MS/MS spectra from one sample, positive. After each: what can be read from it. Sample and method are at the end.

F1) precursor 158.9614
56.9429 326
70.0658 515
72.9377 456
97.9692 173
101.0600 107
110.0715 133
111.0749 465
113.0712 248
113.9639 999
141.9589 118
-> Likely inorganic or metal-containing ion. This scan alone may not settle the call. Confidence 0.78. Retention time: 14 s.

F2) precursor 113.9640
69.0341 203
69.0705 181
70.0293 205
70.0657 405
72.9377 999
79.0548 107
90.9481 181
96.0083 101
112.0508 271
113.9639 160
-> No confident match or formula. Retention time: 25 s.

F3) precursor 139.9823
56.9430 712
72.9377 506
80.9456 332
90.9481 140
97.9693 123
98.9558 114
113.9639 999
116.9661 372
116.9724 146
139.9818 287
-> Likely inorganic or metal-containing ion. Confidence 0.80. Retention time: 36 s.

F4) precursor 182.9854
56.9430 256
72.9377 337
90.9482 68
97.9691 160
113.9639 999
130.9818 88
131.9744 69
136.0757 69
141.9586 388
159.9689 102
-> Likely inorganic or metal-containing ion. Confidence 0.80. Retention time: 37 s.

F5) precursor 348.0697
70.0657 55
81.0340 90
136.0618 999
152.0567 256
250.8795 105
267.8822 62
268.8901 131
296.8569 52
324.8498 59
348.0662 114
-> [M+H]+ of C10H14N5O7P; probably 3'-AMP, Nc1ncnc2c1ncn2C1OC(CO)C(OP(=O)(O)O)C1O or a near isomer. Class: Purine nucleotides. Confidence 0.84. Retention time: 32 s.
Peaks:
m/z 70.0657 C4H8N+
m/z 81.0340 C5H5O+
Candidates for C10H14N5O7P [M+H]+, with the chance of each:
2'-Adenylic acid, Nc1ncnc2c1ncn2C1OC(CO)C(O)C1OP(=O)(O)O (30%)
3'-AMP, Nc1ncnc2c1ncn2C1OC(CO)C(OP(=O)(O)O)C1O (20%)
adenosine 5'-monophosphate, Nc1ncnc2c1ncn2C1OC(COP(=O)(O)O)C(O)C1O (15%)
Nc1ncnc2c1ncn2C1OC(CO)C2OP(O)(O)(O)OC21 (3%)
Nc1ncnc2c1ncn2C1OC(CO)C(O)(P(=O)(O)O)C1O (3%)
other (29%)

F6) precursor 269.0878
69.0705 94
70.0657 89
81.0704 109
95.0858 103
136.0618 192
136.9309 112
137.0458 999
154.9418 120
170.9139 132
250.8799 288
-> Best ion formula, uncertain: C10H13N4O5+. Confidence 0.84. Retention time: 29 s.
Peaks:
m/z 69.0705 C5H9+
m/z 70.0657 C4H8N+
m/z 81.0704 C6H9+
m/z 95.0858 C7H11+
m/z 136.0618 C4H10NO4+
m/z 137.0458 C5H5N4O+
Candidates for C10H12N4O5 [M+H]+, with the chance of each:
Inosine, O=c1nc[nH]c2c1ncn2C1OC(CO)C(O)C1O (28%)
Allopurinol riboside, OCC1OC(n2ncc3c(O)ncnc32)C(O)C1O (18%)
other (54%)

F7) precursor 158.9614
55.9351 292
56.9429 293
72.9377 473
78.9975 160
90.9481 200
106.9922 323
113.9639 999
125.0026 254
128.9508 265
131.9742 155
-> Likely inorganic or metal-containing ion. Confidence 0.80. Retention time: 29 s.

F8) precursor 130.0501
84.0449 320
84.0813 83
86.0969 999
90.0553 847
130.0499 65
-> Composition C5H8NO3+; not identified further. Class: Carboxylic acids and derivatives. Confidence 0.99. Retention time: 22 s.
Peaks:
m/z 84.0449 C4H6NO+
m/z 130.0499 C5H8NO3+ (precursor)
Candidates, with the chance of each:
Pyroglutamic acid, O=C1CCC(C(=O)O)N1 as [M+H]+ (30%)
glutamic acid, NC(CCC(=O)O)C(=O)O as [M+H-H2O]+ (4%)
other (66%)

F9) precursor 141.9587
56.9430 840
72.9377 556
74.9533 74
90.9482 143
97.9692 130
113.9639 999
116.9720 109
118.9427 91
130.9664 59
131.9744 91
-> Likely inorganic or metal-containing ion. Confidence 0.80. Retention time: 18 s.

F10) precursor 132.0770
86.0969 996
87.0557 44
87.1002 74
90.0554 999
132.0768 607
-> Likely Creatine, CN(CC(=O)O)C(=N)N (C4H9N3O2, [M+H]+). Class: Carboxylic acids and derivatives. Confidence 0.87. Retention time: 26 s.
Peaks:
m/z 87.0557 C3H7N2O+
m/z 90.0554 C3H8NO2+
m/z 132.0768 C4H10N3O2+ (precursor)
Candidates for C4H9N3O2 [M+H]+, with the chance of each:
Creatine, CN(CC(=O)O)C(=N)N (87%)
other (13%)

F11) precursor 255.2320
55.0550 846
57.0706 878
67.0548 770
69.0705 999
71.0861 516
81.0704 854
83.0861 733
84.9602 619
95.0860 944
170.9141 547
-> Small ions: 95.0860 C7H11+, 83.0861 C6H11+, 81.0704 C6H9+, 71.0861 C5H11+, 69.0705 C5H9+, 67.0548 C5H7+, 57.0706 C4H9+, 55.0550 C4H7+. Retention time: 38 s.

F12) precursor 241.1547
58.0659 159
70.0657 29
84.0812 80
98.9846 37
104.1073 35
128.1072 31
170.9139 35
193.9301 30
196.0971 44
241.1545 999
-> Best ion formula, uncertain: C12H21N2O3+. This scan alone may not settle the call. Confidence 0.82. Retention time: 17 s.
Peaks:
m/z 58.0659 C3H8N+
m/z 70.0657 C4H8N+
m/z 84.0812 C5H10N+
m/z 104.1073 C5H14NO+
m/z 128.1072 C7H14NO+
m/z 196.0971 C10H14NO3+
m/z 241.1545 C12H21N2O3+ (precursor)

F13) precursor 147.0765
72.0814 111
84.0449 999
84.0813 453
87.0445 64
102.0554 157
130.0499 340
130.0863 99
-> Likely Glutamine, NC(=O)CCC(N)C(=O)O (C5H10N2O3, [M+H]+). Class: Carboxylic acids and derivatives. Confidence 0.89. Retention time: 16 s.
Peaks:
m/z 72.0814 C4H10N+
m/z 84.0449 C4H6NO+
m/z 87.0445 C4H7O2+
m/z 102.0554 C4H8NO2+
m/z 130.0499 C5H8NO3+
Candidates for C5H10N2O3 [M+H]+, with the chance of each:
Glutamine, NC(=O)CCC(N)C(=O)O (89%)
other (11%)

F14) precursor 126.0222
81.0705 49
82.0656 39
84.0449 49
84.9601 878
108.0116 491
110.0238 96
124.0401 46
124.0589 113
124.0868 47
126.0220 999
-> Composition C2H8NO3S+; not identified further. Retention time: 31 s.

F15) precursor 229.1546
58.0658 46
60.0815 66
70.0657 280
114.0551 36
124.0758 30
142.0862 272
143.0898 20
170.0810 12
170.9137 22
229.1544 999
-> Tentatively Tmap, CC(C(=O)N1CCCC1C(=O)[O-])[N+](C)(C)C (C11H21N2O3, [M]+). Class: Carboxylic acids and derivatives. Confidence 0.70. Retention time: 26 s.
Peaks:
m/z 58.0658 C3H8N+
m/z 60.0815 C3H10N+
m/z 70.0657 C4H8N+
m/z 114.0551 C5H8NO2+
m/z 124.0758 C7H10NO+
m/z 142.0862 C7H12NO2+
m/z 170.0810 C8H12NO3+
m/z 229.1544 C11H21N2O3+ (precursor)
Candidates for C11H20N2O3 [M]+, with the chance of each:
Tmap, CC(C(=O)N1CCCC1C(=O)[O-])[N+](C)(C)C (70%)
other (30%)

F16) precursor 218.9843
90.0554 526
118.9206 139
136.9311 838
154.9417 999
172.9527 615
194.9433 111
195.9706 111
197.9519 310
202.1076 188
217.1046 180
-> Likely inorganic or metal-containing ion. Confidence 0.80. Retention time: 34 s.

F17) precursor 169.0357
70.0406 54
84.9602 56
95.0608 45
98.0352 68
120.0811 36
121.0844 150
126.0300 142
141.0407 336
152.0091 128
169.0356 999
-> Likely Uric acid, O=c1[nH]c(=O)c2[nH]c(O)nc2[nH]1 (C5H4N4O3, [M+H]+). Confidence 0.74. Retention time: 18 s.
Peaks:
m/z 98.0352 C3H4N3O+
m/z 126.0300 C4H4N3O2+
m/z 141.0407 C4H5N4O2+
m/z 169.0356 C5H5N4O3+ (precursor)
Candidates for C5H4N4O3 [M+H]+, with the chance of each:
Uric acid, O=c1[nH]c(=O)c2[nH]c(O)nc2[nH]1 (74%)
2,4-dihydro-1H-pyrazolo[4,3-d]pyrimidine-3,5,7-trione, O=c1[nH]c(=O)c2[nH][nH]c(=O)c2[nH]1 (6%)
other (20%)

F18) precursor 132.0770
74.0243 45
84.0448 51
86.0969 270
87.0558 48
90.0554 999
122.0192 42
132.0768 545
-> Likely Creatine, CN(CC(=O)O)C(=N)N (C4H9N3O2, [M+H]+). Class: Carboxylic acids and derivatives. Confidence 0.87. Retention time: 36 s.
Peaks:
m/z 74.0243 C2H4NO2+
m/z 87.0558 C3H7N2O+
m/z 90.0554 C3H8NO2+
m/z 132.0768 C4H10N3O2+ (precursor)
Candidates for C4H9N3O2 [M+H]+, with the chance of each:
Creatine, CN(CC(=O)O)C(=N)N (87%)
other (13%)

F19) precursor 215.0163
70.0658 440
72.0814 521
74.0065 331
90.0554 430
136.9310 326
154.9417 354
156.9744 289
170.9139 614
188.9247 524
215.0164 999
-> Unassigned. Retention time: 18 s.

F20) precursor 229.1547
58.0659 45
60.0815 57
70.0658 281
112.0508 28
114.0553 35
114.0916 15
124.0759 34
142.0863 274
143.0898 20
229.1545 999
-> Tentatively Tmap, CC(C(=O)N1CCCC1C(=O)[O-])[N+](C)(C)C (C11H21N2O3, [M]+). Class: Carboxylic acids and derivatives. Confidence 0.70. Retention time: 16 s.
Peaks:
m/z 58.0659 C3H8N+
m/z 60.0815 C3H10N+
m/z 70.0658 C4H8N+
m/z 114.0553 C5H8NO2+
m/z 114.0916 C6H12NO+
m/z 124.0759 C7H10NO+
m/z 142.0863 C7H12NO2+
m/z 229.1545 C11H21N2O3+ (precursor)
Candidates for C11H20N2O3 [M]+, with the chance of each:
Tmap, CC(C(=O)N1CCCC1C(=O)[O-])[N+](C)(C)C (70%)
other (30%)

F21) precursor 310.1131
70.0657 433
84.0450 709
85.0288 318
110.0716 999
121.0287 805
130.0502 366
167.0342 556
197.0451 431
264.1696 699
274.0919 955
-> Composition C11H20NO9+; not identified further. Confidence 0.93. Retention time: 37 s.
Peaks:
m/z 70.0657 C4H8N+
m/z 84.0450 C4H6NO+
m/z 85.0288 C4H5O2+
m/z 121.0287 C7H5O2+
m/z 130.0502 C5H8NO3+
m/z 167.0342 C8H7O4+
m/z 197.0451 C9H9O5+
m/z 274.0919 C11H16NO7+

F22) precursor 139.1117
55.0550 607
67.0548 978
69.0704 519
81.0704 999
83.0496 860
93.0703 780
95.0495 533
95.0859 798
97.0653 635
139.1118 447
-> Neutral losses: C3H6 to 97.0653, C2H6O to 93.0703, C4H8 to 83.0496. Small ions: 97.0653 C6H9O+, 95.0859 C7H11+, 95.0495 C6H7O+, 93.0703 C7H9+, 83.0496 C5H7O+, 81.0704 C6H9+, 69.0704 C5H9+, 67.0548 C5H7+, 55.0550 C4H7+. Retention time: 3 s.

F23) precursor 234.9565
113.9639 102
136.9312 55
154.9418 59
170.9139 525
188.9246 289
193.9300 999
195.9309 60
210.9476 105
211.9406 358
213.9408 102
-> Likely inorganic or metal-containing ion. Confidence 0.80. Retention time: 30 s.

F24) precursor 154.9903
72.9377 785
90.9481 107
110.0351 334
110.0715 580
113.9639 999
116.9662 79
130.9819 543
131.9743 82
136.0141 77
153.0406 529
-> Probably not a sample metabolite as such: iron adduct ion, FeC4H7N2O+. This scan alone may not settle the call. Confidence 0.92. Retention time: 30 s.

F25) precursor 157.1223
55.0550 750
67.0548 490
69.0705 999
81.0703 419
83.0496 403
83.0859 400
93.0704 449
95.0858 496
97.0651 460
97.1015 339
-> Neutral losses: C2H4O2 to 97.1015. Small ions: 97.1015 C7H13+, 97.0651 C6H9O+, 95.0858 C7H11+, 83.0859 C6H11+, 83.0496 C5H7O+, 81.0703 C6H9+, 69.0705 C5H9+, 67.0548 C5H7+, 55.0550 C4H7+. Retention time: 3 s.

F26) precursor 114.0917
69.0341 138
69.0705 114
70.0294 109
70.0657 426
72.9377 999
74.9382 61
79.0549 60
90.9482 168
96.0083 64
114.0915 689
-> Ion C6H12NO+, likely [M+H]+ of C6H11NO; structure open. Retention time: 32 s.

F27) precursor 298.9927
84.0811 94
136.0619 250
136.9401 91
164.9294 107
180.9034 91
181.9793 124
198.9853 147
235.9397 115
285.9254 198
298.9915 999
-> Likely inorganic or metal-containing ion. Confidence 0.65. Retention time: 17 s.

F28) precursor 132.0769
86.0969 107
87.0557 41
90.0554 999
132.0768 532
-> Likely Creatine, CN(CC(=O)O)C(=N)N (C4H9N3O2, [M+H]+). Class: Carboxylic acids and derivatives. Confidence 0.89. Retention time: 15 s.
Peaks:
m/z 87.0557 C3H7N2O+
m/z 90.0554 C3H8NO2+
m/z 132.0768 C4H10N3O2+ (precursor)
Candidates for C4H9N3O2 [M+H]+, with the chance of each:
Creatine, CN(CC(=O)O)C(=N)N (89%)
other (11%)

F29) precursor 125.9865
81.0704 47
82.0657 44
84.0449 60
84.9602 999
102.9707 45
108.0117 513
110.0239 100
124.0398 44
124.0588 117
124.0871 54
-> Unassigned. Retention time: 30 s.

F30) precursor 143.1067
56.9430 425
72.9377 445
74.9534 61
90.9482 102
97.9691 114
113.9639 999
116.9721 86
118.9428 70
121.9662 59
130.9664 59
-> Likely inorganic or metal-containing ion. Confidence 0.80. Retention time: 14 s.

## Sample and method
Organism: Mus musculus
MS platform: Q Exactive
Material: heart slices
Method: C8 column, positive mode, Q Exactive
Extract: methanol-water (1:1)
Latitude and longitude as deposited: 35.19 N, 97.44 W
Study: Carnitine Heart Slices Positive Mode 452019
